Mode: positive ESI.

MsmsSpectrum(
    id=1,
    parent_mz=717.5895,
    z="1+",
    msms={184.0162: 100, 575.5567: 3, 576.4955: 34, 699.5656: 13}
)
Tentative composition C40H82N2O6P+. A better scan would help confirm this. RT = 19.4 min.
Peak assignments: 184.0162 C7H7NO3P+

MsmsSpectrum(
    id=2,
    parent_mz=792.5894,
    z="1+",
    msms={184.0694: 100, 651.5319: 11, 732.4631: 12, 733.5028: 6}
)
Ion formula C46H83NO7P+; adduct and structure open. RT = 19.6 min

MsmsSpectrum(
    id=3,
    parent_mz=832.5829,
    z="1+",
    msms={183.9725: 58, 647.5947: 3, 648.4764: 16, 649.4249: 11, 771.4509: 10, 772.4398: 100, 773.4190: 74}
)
Tentative composition C48H83NO8P+. Some main peaks are unassigned, so the spectrum may be mixed. RT = 18.9 min

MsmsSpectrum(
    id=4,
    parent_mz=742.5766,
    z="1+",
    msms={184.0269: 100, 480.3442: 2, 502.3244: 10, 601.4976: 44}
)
Tentative composition C42H81NO7P+. A better scan would help confirm this. RT = 20.0 min

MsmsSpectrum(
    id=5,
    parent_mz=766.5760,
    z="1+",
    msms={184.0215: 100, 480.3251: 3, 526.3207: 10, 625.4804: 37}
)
Tentative composition C44H81NO7P+. A better scan would help confirm this. Some main peaks are unassigned, so the spectrum may be mixed. RT = 19.7 min

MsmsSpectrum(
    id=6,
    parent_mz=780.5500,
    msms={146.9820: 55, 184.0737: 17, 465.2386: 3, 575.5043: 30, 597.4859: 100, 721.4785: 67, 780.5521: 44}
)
C42H80NNaO8P+; most likely C42H80NO8P as [M+Na]+. No structure assigned. RT = 19.2 min.
Peak assignments: 146.9820 C2H5NaO4P+; 575.5043 C37H67O4+; 721.4785 C39H71NaO8P+ (C3H9N lost); 780.5521 C42H80NNaO8P+ precursor

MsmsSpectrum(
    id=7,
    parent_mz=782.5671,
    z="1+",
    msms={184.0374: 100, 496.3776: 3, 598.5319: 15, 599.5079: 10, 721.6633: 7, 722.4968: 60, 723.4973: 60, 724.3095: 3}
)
Probably PC 36:4, C44H80NO8P, as [M+H]+. A better scan would help confirm this. RT = 19.1 min.
Peak assignments: 184.0374 C4H11NO5P+; 598.5319 C36H73NO3P+; 723.4973 C41H72O8P+ (C3H9N lost)

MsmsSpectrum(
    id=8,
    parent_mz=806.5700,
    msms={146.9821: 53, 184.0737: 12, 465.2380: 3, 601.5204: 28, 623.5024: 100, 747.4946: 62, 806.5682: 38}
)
Probably PC 36:3, C44H82NO8P, as [M+Na]+. RT = 19.3 min.
Peak assignments: 146.9821 C2H5NaO4P+; 601.5204 C39H69O4+; 747.4946 C41H73NaO8P+ (C3H9N lost); 806.5682 C44H82NNaO8P+ precursor

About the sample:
Acquired on: LTQ Velos ETD
Method: LC-MS/MS lipidomics, positive mode
Run type: pooled QC
Title: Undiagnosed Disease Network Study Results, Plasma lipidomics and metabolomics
